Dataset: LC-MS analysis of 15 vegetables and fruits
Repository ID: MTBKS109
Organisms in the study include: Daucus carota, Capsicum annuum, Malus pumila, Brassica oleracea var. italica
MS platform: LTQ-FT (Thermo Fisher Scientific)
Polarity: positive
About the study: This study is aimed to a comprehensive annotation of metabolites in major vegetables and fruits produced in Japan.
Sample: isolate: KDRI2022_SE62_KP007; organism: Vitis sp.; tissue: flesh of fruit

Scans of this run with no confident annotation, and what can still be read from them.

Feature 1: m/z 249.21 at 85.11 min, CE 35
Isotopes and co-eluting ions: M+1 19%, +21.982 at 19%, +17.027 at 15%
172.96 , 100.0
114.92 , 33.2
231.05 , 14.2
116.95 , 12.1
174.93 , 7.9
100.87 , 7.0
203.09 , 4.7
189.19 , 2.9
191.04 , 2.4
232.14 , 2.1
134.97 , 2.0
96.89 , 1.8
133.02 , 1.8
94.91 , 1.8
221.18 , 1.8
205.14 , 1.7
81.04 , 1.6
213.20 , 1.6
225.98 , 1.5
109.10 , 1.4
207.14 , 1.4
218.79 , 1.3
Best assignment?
Ion formula probably C13H29O4+. The call may need more than this one scan.

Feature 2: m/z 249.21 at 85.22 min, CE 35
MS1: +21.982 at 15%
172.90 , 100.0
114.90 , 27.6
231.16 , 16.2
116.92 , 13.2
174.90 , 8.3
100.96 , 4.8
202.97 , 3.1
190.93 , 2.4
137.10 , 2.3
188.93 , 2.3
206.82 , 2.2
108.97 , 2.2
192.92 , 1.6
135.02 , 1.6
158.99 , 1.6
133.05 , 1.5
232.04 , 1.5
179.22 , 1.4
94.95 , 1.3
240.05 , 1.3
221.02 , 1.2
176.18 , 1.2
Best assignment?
Ion formula probably C13H29O4+. The call may need more than this one scan.

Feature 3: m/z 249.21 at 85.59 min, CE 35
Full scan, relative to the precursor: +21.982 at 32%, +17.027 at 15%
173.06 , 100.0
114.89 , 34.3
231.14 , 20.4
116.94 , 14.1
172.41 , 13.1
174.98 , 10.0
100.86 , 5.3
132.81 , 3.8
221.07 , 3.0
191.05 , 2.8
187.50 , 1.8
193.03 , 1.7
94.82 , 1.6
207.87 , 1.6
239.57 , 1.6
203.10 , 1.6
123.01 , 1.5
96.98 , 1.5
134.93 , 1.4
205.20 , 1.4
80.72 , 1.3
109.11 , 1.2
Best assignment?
Ion formula probably C13H29O4+. The call may need more than this one scan.

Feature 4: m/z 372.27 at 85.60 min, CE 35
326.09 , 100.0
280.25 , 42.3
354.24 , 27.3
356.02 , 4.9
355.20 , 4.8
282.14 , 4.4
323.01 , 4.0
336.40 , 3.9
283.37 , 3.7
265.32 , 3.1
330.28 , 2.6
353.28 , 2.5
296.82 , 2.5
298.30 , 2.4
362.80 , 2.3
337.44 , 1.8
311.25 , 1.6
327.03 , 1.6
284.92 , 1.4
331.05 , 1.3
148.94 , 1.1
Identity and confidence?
Ion formula probably C20H38NO5+. The call may need more than this one scan.

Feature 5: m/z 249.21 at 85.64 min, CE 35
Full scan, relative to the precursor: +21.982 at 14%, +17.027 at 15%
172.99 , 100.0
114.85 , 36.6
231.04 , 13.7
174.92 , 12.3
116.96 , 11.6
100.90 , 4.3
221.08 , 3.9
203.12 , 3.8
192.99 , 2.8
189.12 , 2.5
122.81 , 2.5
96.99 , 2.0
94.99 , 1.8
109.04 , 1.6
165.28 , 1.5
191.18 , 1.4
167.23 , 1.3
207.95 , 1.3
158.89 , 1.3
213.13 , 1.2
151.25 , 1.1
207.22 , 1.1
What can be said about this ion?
Ion formula probably C13H29O4+. The call may need more than this one scan.

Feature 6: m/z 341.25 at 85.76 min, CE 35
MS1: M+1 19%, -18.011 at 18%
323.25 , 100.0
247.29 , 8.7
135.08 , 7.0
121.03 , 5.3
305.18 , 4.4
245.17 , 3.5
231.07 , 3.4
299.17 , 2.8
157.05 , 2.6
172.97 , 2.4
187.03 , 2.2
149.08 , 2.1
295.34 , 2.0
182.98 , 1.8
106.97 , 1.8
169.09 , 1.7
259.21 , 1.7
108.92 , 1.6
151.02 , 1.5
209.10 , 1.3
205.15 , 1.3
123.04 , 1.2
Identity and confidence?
Ion formula probably C23H33O2+. The call may need more than this one scan.

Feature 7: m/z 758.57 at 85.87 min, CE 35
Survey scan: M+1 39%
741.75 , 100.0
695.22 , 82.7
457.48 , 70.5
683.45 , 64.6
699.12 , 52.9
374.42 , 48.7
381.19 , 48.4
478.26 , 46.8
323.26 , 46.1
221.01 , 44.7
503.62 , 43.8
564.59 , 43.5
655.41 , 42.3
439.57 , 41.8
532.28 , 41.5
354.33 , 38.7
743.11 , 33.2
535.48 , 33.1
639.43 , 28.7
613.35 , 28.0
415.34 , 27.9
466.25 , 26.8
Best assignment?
Ion formula probably C42H81NO8P+. The call may need more than this one scan.

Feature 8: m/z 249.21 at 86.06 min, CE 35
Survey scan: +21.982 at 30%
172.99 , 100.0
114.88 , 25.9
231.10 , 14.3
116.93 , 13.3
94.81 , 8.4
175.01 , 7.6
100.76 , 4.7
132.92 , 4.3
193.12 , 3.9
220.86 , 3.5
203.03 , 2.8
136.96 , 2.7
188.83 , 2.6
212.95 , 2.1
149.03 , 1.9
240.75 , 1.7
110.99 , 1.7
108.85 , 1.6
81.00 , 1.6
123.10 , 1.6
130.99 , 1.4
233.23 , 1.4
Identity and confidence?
Ion formula probably C13H29O4+. The call may need more than this one scan.

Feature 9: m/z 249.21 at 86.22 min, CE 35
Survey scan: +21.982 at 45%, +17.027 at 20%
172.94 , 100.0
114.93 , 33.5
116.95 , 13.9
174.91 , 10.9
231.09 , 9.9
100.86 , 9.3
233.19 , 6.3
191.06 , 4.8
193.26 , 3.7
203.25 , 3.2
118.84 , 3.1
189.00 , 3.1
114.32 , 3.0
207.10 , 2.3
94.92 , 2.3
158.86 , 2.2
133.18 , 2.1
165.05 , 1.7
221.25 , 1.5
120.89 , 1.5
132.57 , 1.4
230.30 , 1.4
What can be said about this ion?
Ion formula probably C13H29O4+. The call may need more than this one scan.

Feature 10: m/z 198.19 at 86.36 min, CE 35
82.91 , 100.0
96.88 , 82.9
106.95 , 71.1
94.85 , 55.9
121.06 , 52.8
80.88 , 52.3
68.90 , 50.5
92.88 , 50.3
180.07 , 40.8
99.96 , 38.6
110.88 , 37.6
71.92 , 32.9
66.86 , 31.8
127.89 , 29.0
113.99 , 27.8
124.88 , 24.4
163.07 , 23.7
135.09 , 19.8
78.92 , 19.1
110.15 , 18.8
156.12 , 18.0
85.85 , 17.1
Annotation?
Ion formula probably C12H24NO+. The call may need more than this one scan.

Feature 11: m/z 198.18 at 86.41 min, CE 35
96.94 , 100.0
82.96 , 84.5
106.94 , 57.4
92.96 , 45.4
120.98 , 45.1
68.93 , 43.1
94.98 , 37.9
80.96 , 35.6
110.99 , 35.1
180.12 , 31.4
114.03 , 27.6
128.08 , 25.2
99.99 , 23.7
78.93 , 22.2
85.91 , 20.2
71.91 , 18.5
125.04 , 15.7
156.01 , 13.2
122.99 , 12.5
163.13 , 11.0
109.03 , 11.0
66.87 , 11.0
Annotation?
Ion formula probably C12H24NO+. The call may need more than this one scan.

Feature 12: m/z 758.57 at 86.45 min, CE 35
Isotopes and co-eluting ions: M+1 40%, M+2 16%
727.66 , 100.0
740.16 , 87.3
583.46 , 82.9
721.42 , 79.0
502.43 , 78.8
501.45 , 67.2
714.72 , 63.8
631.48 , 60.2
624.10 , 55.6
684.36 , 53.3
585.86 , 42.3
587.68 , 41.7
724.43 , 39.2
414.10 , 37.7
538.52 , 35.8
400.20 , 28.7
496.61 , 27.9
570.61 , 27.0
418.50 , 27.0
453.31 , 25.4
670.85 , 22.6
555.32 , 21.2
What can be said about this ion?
Ion formula probably C42H81NO8P+. The call may need more than this one scan.

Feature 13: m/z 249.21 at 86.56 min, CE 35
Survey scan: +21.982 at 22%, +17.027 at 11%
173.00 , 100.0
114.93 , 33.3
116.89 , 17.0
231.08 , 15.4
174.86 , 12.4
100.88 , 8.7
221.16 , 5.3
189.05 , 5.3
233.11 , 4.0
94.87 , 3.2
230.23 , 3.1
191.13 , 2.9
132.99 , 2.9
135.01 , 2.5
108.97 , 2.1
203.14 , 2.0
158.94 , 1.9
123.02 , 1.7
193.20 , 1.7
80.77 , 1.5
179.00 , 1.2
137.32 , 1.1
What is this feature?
Ion formula probably C13H29O4+. The call may need more than this one scan.

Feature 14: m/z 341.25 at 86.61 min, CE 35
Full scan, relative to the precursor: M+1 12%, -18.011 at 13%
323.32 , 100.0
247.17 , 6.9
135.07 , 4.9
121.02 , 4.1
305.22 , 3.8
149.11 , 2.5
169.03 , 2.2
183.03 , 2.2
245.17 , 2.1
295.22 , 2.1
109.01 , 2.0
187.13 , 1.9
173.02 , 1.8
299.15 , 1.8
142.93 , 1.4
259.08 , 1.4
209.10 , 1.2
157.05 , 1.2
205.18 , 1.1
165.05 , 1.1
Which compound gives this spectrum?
Ion formula probably C23H33O2+. The call may need more than this one scan.

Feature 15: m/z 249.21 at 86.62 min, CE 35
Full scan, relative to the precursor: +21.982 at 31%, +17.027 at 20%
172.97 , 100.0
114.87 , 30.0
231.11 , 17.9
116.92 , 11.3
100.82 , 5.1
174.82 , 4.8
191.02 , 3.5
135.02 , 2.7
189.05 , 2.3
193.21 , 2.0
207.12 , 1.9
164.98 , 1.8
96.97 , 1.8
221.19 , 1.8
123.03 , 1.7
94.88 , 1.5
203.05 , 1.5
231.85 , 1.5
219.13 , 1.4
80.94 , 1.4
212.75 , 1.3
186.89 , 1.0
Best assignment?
Ion formula probably C13H29O4+. The call may need more than this one scan.

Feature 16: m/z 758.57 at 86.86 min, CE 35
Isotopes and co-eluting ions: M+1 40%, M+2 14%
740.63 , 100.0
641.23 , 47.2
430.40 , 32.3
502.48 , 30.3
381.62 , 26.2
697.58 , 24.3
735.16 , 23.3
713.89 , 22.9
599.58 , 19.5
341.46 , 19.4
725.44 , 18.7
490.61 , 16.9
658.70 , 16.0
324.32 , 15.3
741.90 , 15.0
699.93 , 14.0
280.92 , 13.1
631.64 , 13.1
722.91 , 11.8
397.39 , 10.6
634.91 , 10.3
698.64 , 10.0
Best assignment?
Ion formula probably C42H81NO8P+. The call may need more than this one scan.

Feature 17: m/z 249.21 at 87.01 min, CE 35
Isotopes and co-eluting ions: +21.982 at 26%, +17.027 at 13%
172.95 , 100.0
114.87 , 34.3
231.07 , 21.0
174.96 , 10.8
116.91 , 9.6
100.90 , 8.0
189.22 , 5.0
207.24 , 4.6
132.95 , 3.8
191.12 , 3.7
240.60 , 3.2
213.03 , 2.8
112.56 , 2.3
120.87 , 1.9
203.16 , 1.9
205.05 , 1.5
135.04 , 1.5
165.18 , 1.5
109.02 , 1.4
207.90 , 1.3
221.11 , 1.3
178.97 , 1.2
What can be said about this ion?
Ion formula probably C13H29O4+. The call may need more than this one scan.

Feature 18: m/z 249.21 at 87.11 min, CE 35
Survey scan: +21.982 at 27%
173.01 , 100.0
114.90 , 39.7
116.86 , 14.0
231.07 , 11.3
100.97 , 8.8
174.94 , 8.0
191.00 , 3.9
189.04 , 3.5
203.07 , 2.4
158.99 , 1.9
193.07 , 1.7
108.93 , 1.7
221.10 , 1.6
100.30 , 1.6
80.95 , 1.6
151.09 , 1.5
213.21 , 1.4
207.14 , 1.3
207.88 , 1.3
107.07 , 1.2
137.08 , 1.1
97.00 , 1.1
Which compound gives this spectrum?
Ion formula probably C13H29O4+. The call may need more than this one scan.

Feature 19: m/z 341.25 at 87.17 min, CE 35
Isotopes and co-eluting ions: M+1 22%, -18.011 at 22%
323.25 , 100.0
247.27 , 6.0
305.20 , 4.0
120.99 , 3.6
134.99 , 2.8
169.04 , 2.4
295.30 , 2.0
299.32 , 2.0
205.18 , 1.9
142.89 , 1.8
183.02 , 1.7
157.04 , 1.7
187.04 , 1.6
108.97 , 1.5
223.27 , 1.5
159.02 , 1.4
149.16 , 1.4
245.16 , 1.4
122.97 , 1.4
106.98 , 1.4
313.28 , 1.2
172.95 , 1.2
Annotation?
Ion formula probably C23H33O2+. The call may need more than this one scan.

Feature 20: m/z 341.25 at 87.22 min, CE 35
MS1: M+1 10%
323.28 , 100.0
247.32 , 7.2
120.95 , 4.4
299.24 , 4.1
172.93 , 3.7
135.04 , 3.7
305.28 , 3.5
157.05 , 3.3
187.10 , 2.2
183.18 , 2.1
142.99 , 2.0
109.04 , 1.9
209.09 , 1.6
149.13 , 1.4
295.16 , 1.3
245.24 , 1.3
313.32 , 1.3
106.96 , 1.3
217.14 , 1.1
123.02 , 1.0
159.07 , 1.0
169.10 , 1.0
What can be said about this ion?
Ion formula probably C23H33O2+. The call may need more than this one scan.

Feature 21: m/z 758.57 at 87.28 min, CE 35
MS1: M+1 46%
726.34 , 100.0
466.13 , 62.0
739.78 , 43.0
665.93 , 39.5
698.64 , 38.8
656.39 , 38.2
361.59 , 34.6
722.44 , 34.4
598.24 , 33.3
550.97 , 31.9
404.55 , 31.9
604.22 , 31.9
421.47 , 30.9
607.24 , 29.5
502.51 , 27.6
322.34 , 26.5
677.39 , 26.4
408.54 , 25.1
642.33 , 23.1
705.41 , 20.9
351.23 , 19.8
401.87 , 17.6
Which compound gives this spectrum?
Ion formula probably C42H81NO8P+. The call may need more than this one scan.

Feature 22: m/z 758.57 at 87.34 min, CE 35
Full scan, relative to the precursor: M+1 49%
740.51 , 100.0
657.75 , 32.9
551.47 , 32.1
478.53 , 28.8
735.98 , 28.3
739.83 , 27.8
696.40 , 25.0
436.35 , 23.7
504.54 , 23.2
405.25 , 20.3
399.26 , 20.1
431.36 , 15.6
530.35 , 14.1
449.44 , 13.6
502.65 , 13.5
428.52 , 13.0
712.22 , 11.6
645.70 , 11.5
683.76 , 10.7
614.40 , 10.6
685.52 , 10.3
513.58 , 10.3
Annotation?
Ion formula probably C42H81NO8P+. The call may need more than this one scan.
